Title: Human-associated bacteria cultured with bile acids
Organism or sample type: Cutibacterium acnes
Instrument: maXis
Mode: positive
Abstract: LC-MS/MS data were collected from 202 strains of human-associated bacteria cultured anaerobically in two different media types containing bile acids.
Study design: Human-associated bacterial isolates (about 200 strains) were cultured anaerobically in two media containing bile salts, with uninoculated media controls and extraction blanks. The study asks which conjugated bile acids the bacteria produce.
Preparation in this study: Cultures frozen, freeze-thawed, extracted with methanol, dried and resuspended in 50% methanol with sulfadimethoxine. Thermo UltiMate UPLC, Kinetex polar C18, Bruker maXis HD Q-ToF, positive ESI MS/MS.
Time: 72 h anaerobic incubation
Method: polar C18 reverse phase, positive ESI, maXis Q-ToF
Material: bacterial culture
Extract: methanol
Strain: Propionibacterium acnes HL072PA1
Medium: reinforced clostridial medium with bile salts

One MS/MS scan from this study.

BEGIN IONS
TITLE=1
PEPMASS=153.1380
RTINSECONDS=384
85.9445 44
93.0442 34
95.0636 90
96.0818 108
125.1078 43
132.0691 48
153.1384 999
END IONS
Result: Composition C9H17N2+; not identified further. This scan alone may not settle the call.
